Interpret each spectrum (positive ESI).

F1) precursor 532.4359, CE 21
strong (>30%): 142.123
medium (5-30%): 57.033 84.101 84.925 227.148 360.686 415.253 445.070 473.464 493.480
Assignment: Tentative formulas, best first: C33H58NO4+, score 0.11. The spectrum may be mixed. RT 14.8 min.

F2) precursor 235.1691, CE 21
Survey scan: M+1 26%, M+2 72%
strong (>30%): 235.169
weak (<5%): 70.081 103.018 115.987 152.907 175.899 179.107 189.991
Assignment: Best ion formula, uncertain: C15H23O2+. This scan alone may not settle the call. RT 14.9 min.

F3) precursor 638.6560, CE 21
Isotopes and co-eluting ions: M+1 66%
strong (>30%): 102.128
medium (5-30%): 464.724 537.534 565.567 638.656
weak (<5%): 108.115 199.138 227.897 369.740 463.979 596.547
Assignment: Tentative formulas, best first: C40H84N3O2+, score 0.39. RT 14.9 min.

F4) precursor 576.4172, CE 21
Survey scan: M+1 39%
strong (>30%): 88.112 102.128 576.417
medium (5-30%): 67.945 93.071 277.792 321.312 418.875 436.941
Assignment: Unassigned. RT 14.9 min.

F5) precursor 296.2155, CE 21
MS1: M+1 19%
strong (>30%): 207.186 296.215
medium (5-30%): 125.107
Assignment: Tentative formulas, best first: C16H30N3S+, score 0.79. If right, neutral C16H29N3S, [M+H]+. Under C16H30N3S+: peaks explained: 207.186 C13H23N2+, 125.107 C7H13N2+. RT 14.9 min.

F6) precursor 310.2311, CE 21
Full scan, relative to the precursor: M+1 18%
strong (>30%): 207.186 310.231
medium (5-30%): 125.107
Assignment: Best ion formula, uncertain: C17H32N3S+. RT 14.9 min.
Peaks: m/z 125.107 C7H13N2+ (loss of C10H19NS); m/z 207.186 C13H23N2+ (loss of C4H9NS); m/z 310.231 C17H32N3S+ (precursor)

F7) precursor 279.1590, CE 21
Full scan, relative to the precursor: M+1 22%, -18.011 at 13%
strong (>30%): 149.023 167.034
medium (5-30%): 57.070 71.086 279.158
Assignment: Tentatively MEHP, CCCCC(CC)COC(=O)c1ccccc1C(=O)O (C16H22O4, [M+H]+). Class: Benzene and substituted derivatives. RT 14.9 min.
Possible structures for C16H22O4 [M+H]+ (probability): MEHP, CCCCC(CC)COC(=O)c1ccccc1C(=O)O (67%); Octyl hydrogen phthalate, CCCCCCCCOC(=O)c1ccccc1C(=O)O (4%); not listed (29%)
Peaks: m/z 57.070 C4H9+; m/z 71.086 C5H11+; m/z 149.023 C8H5O3+ (loss of C8H18O); m/z 167.034 C8H7O4+ (loss of C8H16); m/z 279.158 C16H23O4+ (precursor)

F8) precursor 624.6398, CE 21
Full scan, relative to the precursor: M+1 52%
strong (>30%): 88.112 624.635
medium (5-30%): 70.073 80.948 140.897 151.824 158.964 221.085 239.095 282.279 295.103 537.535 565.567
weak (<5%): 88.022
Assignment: Mass differences fit C3H9N to 565.567. Tentative formulas, best first: C39H82N3O2+, score 0.23. RT 14.9 min.

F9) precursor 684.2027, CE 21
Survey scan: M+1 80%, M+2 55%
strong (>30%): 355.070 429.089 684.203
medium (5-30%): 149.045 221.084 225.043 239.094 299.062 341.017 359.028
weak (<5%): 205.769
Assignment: Reads as siloxane background ion. RT 14.9 min.

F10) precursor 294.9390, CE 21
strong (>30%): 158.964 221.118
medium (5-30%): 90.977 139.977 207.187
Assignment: Reads as salt cluster ion (C4O4F6Na3+). RT 15.0 min.

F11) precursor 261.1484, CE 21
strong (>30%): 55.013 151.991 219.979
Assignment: Best ion formula, uncertain: C16H21O3+. This scan alone may not settle the call. RT 15.0 min.

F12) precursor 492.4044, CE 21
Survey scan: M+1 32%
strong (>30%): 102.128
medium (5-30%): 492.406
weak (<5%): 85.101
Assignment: Tentatively CCCCCCNC(=O)CCC(C)C1CCC2C3C(O)CC4CC(O)CCC4(C)C3CC(O)C12C (C30H53NO4, [M+H]+). RT 15.0 min.
Possible structures for C30H53NO4 [M+H]+ (probability): CCCCCCNC(=O)CCC(C)C1CCC2C3C(O)CC4CC(O)CCC4(C)C3CC(O)C12C (51%); CCCCCCNC(=O)CCC(C)C1CCC2C3C(O)C(O)C4CC(O)CCC4(C)C3CCC12C (in silico) (4%); not listed (45%)
Peaks: m/z 85.101 C6H13+; m/z 102.128 C6H16N+; m/z 492.406 C30H54NO4+ (precursor)

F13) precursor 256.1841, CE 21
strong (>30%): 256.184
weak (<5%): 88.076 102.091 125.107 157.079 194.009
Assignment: Not annotated. The spectrum may be mixed. RT 15.0 min.

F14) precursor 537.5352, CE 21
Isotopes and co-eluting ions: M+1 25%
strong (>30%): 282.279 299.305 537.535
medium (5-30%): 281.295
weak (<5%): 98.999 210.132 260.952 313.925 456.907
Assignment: Likely N-[2-(hexadecanoylamino)ethyl]hexadecanamide, CCCCCCCCCCCCCCCC(=O)NCCNC(=O)CCCCCCCCCCCCCCC or a close isomer (C34H68N2O2, [M+H]+). Class: Fatty Acyls. RT 15.0 min.
Possible structures for C34H68N2O2 [M+H]+ (probability): N-[2-(hexadecanoylamino)ethyl]hexadecanamide, CCCCCCCCCCCCCCCC(=O)NCCNC(=O)CCCCCCCCCCCCCCC (72%); 2-hexyl-N-[2-(2-hexyldecanoylamino)ethyl]decanamide, CCCCCCCCC(CCCCCC)C(=O)NCCNC(=O)C(CCCCCC)CCCCCCCC (4%); not listed (24%)
Peaks: m/z 281.295 C18H37N2+; m/z 282.279 C18H36NO+; m/z 299.305 C18H39N2O+; m/z 537.535 C34H69N2O2+ (precursor)

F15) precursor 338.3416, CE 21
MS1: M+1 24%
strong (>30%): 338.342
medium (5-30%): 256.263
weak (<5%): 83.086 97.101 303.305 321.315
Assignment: C22H44NO+; most likely C22H43NO as [M+H]+. No structure assigned. RT 15.0 min.
Possible structures for C22H43NO [M+H]+ (probability): N-cyclohexylhexadecanamide, CCCCCCCCCCCCCCCC(=O)NC1CCCCC1 (11%); not listed (89%)
Peaks: m/z 83.086 C6H11+; m/z 97.101 C7H13+; m/z 256.263 C16H34NO+ (loss of C6H10); m/z 303.305 C22H39+ (loss of H2O + NH3); m/z 321.315 C22H41O+ (loss of NH3); m/z 338.342 C22H44NO+ (precursor)

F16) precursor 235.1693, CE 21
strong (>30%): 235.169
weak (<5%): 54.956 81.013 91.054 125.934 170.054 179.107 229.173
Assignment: Best ion formula, uncertain: C15H23O2+. RT 15.0 min.

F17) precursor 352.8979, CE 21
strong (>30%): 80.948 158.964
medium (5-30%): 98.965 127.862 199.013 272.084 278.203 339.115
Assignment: Reads as salt cluster ion (C4H4O8ClNa6+). This scan alone may not settle the call. RT 15.0 min.

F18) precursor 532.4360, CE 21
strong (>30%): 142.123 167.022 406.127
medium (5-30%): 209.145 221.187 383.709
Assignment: Best ion formula, uncertain: C33H58NO4+. The spectrum may be mixed. RT 15.0 min.
Possible structures for C33H54O4 [M+NH4]+ (probability): CCCOC(=O)C12CCC(C)(C)CC1C1=CCC3C4(C)CC(O)C(O)C(C)(C)C4CCC3(C)C1(C)CC2 (12%); not listed (88%)
Peaks: m/z 142.123 C8H16NO+; m/z 167.022 C7H5NO4+•

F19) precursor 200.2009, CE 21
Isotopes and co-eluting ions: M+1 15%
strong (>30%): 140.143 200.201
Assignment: C12H26NO+; most likely C12H25NO as [M+H]+. No structure assigned. RT 15.0 min.
Peaks: m/z 140.143 C9H18N+ (loss of C3H8O); m/z 200.201 C12H26NO+ (precursor)

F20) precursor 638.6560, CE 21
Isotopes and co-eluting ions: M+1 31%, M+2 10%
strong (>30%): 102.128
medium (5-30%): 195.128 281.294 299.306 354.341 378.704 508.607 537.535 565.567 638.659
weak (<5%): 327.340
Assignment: Tentative formulas, best first: C40H84N3O2+, score 0.49. RT 15.0 min.

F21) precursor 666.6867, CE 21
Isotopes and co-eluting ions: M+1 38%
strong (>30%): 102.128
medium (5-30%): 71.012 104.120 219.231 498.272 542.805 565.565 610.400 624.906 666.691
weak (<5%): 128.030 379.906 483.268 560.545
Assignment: Tentative formulas, best first: C42H88N3O2+, score 0.15. RT 15.0 min.

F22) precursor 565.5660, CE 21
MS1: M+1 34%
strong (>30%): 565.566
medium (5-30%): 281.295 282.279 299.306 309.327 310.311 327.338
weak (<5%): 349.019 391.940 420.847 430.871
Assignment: Likely N-[2-(hexadecanoylamino)ethyl]octadecanamide, CCCCCCCCCCCCCCCCCC(=O)NCCNC(=O)CCCCCCCCCCCCCCC or a close isomer (C36H72N2O2, [M+H]+). RT 15.0 min.
Possible structures for C36H72N2O2 [M+H]+ (probability): N-[2-(hexadecanoylamino)ethyl]octadecanamide, CCCCCCCCCCCCCCCCCC(=O)NCCNC(=O)CCCCCCCCCCCCCCC (72%); not listed (28%)
Peaks: m/z 281.295 C18H37N2+; m/z 282.279 C18H36NO+; m/z 299.306 C18H39N2O+; m/z 309.327 C20H41N2+; m/z 310.311 C20H40NO+; m/z 327.338 C20H43N2O+; m/z 565.566 C36H73N2O2+ (precursor)

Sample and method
Species: Homo sapiens; human cytomegalovirus
Mass spectrometer: Thermo Orbitrap Exploris 240
Preparation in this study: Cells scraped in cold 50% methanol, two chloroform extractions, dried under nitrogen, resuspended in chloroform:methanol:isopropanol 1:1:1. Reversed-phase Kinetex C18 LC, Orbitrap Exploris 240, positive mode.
Run details: time: 72 hours post infection; strain: primary human foreskin fibroblasts (HFF); method: positive mode, reversed phase C18; material: cultured primary fibroblast cells; treatment: HCMV infection with phosphonoacetic acid; dose: 100 ug/mL
Study: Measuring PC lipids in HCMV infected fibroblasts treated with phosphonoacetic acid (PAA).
